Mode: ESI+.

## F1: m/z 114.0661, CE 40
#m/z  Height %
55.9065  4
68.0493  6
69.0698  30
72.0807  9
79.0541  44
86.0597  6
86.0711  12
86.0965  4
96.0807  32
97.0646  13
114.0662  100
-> Best ion formula, uncertain: C4H8N3O+. This spectrum alone may not be enough to confirm it. The spectrum may be mixed. RT 482 s.

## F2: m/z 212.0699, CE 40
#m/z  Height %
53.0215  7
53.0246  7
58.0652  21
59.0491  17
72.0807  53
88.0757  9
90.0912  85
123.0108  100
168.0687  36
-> Fragments with one fitting formula: 90.0912 C4H12NO+, 88.0757 C4H10NO+, 72.0807 C4H10N+, 59.0491 C3H7O+, 58.0652 C3H8N+. Candidate ion formulas, none certain: C5H14N3O4S+ (score 0.13, explains 89%). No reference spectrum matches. The spectrum may be mixed. RT 482 s.

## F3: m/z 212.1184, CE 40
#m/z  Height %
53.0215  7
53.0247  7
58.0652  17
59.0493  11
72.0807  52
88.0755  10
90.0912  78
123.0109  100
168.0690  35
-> Fragments with one fitting formula: 72.0807 C4H10N+, 58.0652 C3H8N+. Formula: undetermined. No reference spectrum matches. The spectrum may be mixed. RT 483 s.

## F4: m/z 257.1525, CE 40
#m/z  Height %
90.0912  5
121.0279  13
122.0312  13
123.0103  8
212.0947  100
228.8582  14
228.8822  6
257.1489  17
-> Precursor loses C2H7N to 212.0947. Fragments with one fitting formula: 90.0912 C4H12NO+. Formula: undetermined. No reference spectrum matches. RT 483 s.

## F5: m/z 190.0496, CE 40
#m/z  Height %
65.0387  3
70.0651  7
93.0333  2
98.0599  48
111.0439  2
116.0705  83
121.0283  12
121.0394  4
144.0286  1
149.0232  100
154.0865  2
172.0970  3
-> Best ion formula, uncertain: C10H8NO3+. The spectrum may be mixed. RT 483 s.

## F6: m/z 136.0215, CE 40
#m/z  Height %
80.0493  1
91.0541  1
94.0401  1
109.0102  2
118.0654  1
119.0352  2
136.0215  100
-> Best ion formula, uncertain: C7H6NS+. RT 484 s.

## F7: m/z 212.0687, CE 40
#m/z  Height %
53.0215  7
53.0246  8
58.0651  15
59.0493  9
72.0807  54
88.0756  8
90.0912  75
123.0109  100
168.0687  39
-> Fragments with one fitting formula: 90.0912 C4H12NO+, 88.0756 C4H10NO+, 72.0807 C4H10N+, 59.0493 C3H7O+, 58.0651 C3H8N+. Formula: undetermined. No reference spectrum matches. The spectrum may be mixed. RT 484 s.

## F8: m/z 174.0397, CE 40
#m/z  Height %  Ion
55.0179  18  C3H3O+
57.0336  23  C3H5O+
71.0128  22  C3H3O2+
83.0126  22  C4H3O2+ loss of C2H5NO3
84.0444  29  C4H6NO+ loss of C2H2O4
100.0391  29  C4H6NO2+ loss of C2H2O3
111.0074  25  C5H3O3+ loss of CH5NO2
115.0752  89
127.0756  16
129.1020  100
130.0674  31
156.0287  86  C6H6NO4+ loss of H2O
156.0738  17
174.0397  87  C6H8NO5+ precursor
-> Composition C6H8NO5+; not identified further. Estimated probability 0.99. RT 484 s.

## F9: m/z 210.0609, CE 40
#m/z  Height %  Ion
57.0335  4  C3H5O+
59.0492  3
70.0651  16  C4H8N+
88.0755  40  C4H10NO+
106.0861  100
111.0913  3
118.0861  21
123.0104  4
139.1228  29
149.0230  3
174.0393  5  C6H8NO5+ loss of 2 H2O
182.1174  5
192.0497  4
192.1220  3
-> Best ion formula, uncertain: C6H12NO7+. This ion alone may not settle the call. Estimated probability 0.79. The spectrum may be mixed. RT 484 s.

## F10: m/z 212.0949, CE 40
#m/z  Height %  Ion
58.0653  19  C3H8N+
59.0492  17  C3H7O+
72.0807  69  C4H10N+
88.0754  11  C4H10NO+
90.0912  93  C4H12NO+
96.0437  14  C5H6NO+
123.0103  8  C3H7O3S+ loss of C4H11NO
125.0067  100
140.0337  5
150.0540  7
168.0647  6
170.0635  37
178.0485  8
196.0587  8
-> Likely formula C7H17NO4S ([M+H]+, ion C7H18NO4S+). Class: Organic sulfonic acids and derivatives. Estimated probability 0.73. RT 485 s.
Possible structures for C7H17NO4S [M+H]+ (probability): 33% C[N+](C)(CCO)CCCS(=O)(=O)[O-]; 4% CCN(CCO)CCCS(=O)(=O)O (in silico); 63% not listed

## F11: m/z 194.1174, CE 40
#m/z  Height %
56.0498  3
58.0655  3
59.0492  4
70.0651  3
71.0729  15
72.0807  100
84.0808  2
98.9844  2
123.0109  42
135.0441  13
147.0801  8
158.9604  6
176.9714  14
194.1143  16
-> Fragments with one fitting formula: 72.0807 C4H10N+. Formula: undetermined. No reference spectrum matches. The spectrum may be mixed. RT 485 s.

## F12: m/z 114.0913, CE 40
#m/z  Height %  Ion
69.0698  100  C5H9+ loss of CH3NO
70.0652  28  C4H8N+ loss of C2H4O
70.0733  34
72.0807  29  C4H10N+ loss of C2H2O
73.0647  21  C4H9O+ loss of C2H3N
80.0574  38
97.0648  38  C6H9O+ loss of NH3
97.0840  26
98.0680  17
98.0971  13
-> Likely formula C6H11NO ([M+H]+, ion C6H12NO+). Estimated probability 0.86. RT 485 s.

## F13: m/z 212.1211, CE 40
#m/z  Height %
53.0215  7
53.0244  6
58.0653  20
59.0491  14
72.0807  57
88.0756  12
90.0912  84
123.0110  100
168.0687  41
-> Fragments with one fitting formula: 72.0807 C4H10N+, 58.0653 C3H8N+. Formula: undetermined. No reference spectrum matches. The spectrum may be mixed. RT 485 s.

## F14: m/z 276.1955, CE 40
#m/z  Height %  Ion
57.0699  14  C4H9+
76.0216  5
121.0281  19  C7H5O2+
123.0326  6
161.0953  6  C11H13O+
169.0382  9
177.1269  9  C12H17O+ loss of C5H9NO
178.1225  8  C11H16NO+ loss of C6H10O
181.0373  6
199.0483  7
217.1573  8
233.1899  16  C16H25O+ loss of HNCO
234.1850  100  C15H24NO+ loss of C2H2O
276.1952  41  C17H26NO2+ precursor
-> Best ion formula, uncertain: C17H26NO2+. Estimated probability 0.79. RT 485 s.

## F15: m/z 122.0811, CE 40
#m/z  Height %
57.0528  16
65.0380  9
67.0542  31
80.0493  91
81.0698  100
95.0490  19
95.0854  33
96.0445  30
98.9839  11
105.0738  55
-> Best ion formula, uncertain: C4H12NO3+. Much of the strong signal is not assigned to this ion. RT 485 s.

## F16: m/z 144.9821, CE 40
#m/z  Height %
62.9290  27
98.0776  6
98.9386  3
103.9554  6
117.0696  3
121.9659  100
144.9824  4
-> Likely inorganic or metal-containing ion. Estimated probability 0.80. RT 486 s.

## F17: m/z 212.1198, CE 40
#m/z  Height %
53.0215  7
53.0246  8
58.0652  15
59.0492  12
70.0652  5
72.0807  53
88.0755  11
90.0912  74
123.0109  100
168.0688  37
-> Fragments with one fitting formula: 72.0807 C4H10N+, 58.0652 C3H8N+. Formula: undetermined. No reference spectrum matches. The spectrum may be mixed. RT 486 s.

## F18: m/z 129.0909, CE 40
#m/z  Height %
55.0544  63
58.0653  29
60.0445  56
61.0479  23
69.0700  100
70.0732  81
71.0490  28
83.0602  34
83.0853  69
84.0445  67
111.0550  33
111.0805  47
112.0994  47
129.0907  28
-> Precursor loses H2O to 111.0805, CH2O2 to 83.0853, C2H4O2 to 69.0700. Fragments with one fitting formula: 111.0805 C7H11O+, 84.0445 C4H6NO+, 83.0853 C6H11+, 83.0602 C4H7N2+, 71.0490 C4H7O+, 69.0700 C5H9+, 60.0445 C2H6NO+, 58.0653 C3H8N+, 55.0544 C4H7+. Formula: undetermined. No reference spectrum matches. The spectrum may be mixed. RT 486 s.

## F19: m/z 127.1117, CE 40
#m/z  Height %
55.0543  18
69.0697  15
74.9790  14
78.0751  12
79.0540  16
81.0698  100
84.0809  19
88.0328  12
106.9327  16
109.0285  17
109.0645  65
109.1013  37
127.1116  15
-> Precursor loses H2O to 109.1013, C2H6O to 81.0698. Fragments with one fitting formula: 109.1013 C8H13+, 84.0809 C5H10N+, 81.0698 C6H9+, 69.0697 C5H9+, 55.0543 C4H7+. Formula: undetermined. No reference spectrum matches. RT 486 s.

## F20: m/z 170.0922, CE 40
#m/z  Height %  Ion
68.0495  1
78.0477  1
80.0492  2
83.0602  7  C4H7N2+ loss of C3H5NO2
96.0443  1
96.0679  6
97.0758  3
98.0597  1
109.0759  16  C6H9N2+ loss of CH3NO2
124.0868  100  C6H10N3+ loss of CH2O2
125.0707  2
125.1061  1
128.9500  3
170.0927  34  C7H12N3O2+ precursor
-> Tentatively 1-Methyl-L-histidine, Cn1cnc(CC(N)C(=O)O)c1 (C7H11N3O2, [M+H]+). Class: Carboxylic acids and derivatives. Estimated probability 0.59. RT 487 s.
Possible structures for C7H11N3O2 [M+H]+ (probability): 59% 1-Methyl-L-histidine, Cn1cnc(CC(N)C(=O)O)c1; 4% 3-methylhistidine, Cn1cncc1CC(N)C(=O)O; 37% not listed

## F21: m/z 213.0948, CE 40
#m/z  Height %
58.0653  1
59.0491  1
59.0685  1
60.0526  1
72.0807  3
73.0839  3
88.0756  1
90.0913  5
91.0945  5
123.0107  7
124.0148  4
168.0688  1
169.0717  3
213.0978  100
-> Fragments with one fitting formula: 169.0717 C6H9N4O2+, 90.0913 C4H12NO+, 88.0756 C4H10NO+, 59.0491 C3H7O+, 58.0653 C3H8N+. Formula: undetermined. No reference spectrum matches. The spectrum may be mixed. RT 487 s.

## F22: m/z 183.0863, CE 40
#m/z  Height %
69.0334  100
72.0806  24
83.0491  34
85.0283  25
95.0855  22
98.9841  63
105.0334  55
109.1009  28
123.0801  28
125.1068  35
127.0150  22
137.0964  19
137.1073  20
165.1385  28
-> Fragments with one fitting formula: 72.0806 C4H10N+. Formula: undetermined. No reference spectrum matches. The spectrum may be mixed. RT 487 s.

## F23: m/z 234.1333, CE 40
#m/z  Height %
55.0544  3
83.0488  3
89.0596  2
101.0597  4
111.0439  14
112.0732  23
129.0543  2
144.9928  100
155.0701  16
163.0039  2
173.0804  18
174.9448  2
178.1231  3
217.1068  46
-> Composition C10H20NO5+; not identified further. The spectrum may be mixed. RT 487 s.

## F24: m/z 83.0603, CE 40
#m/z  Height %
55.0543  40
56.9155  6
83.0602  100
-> Composition C4H7N2+; not identified further. A better scan would help confirm this. RT 487 s.

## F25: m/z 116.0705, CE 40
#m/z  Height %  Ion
55.0544  6  C4H7+ loss of CH3NO2
70.0651  100  C4H8N+ pyrrolinium (proline/pyrrolidine immonium)
72.0806  20  C4H10N+ loss of CO2
74.0964  27
74.9274  8
74.9374  24
79.0541  3
81.0701  5
81.1024  2
88.0757  5  C4H10NO+ loss of CO
92.9478  6
98.0963  49
116.0705  39  C5H10NO2+ precursor
-> [M+H]+ of C5H9NO2, probably Proline, O=C(O)C1CCCN1. Class: Carboxylic acids and derivatives. A better scan would help confirm this. Estimated probability 0.75. The spectrum may be mixed. RT 488 s.
Possible structures for C5H9NO2 [M+H]+ (probability): 75% Proline, O=C(O)C1CCCN1; 3% 2-(prop-1-enylamino)acetic acid, CC=CNCC(=O)O; 22% not listed

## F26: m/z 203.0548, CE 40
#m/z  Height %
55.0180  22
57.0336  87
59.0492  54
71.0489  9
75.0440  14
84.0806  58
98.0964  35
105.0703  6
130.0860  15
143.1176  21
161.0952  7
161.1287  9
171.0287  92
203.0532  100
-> Precursor loses CH4O to 171.0287. Fragments with one fitting formula: 171.0287 C7H7O5+, 105.0703 C8H9+, 75.0440 C3H7O2+, 71.0489 C4H7O+, 59.0492 C3H7O+, 57.0336 C3H5O+, 55.0180 C3H3O+. Formula: undetermined. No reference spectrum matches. The spectrum may be mixed. RT 488 s.

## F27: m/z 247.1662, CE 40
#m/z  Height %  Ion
57.0704  2
83.0606  2
84.0447  3
84.0808  10  C5H10N+
90.0374  4
98.9844  2
119.0158  2
124.0868  100  C6H10N3+
130.0862  2
140.1068  3
148.0873  4  C8H10N3+ loss of C4H9N3
157.8225  2
165.1133  3
223.7535  2
-> Best ion formula, uncertain: C12H19N6+. Estimated probability 0.74. RT 488 s.

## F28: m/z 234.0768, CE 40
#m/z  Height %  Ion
75.0376  1
83.0492  2
89.0598  2
101.0596  2
111.0439  9  C6H7O2+
112.0731  16  C4H11NNaO+
144.9929  72  C3H6NaO3S+ loss of C4H11NO
155.0698  9
173.0810  11
187.8813  2
199.0970  2
217.1067  28
218.1544  2
234.0767  100  C7H17NNaO4S+ precursor
-> Likely formula C7H17NO4S ([M+Na]+, ion C7H17NNaO4S+). Class: Organic sulfonic acids and derivatives. Estimated probability 0.76. RT 488 s.
Possible structures for C7H17NO4S [M+Na]+ (probability): 35% C[N+](C)(CCO)CCCS(=O)(=O)[O-]; 65% not listed

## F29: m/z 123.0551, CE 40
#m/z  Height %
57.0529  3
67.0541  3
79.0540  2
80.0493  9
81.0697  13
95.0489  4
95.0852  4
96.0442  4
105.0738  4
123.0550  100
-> Composition C6H7N2O+; not identified further. The spectrum may be mixed. RT 489 s.

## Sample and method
MS platform: Thermo Q Exactive HF-X Orbitrap
Method: data-dependent MS/MS, positive mode
Run type: pooled QC
Sample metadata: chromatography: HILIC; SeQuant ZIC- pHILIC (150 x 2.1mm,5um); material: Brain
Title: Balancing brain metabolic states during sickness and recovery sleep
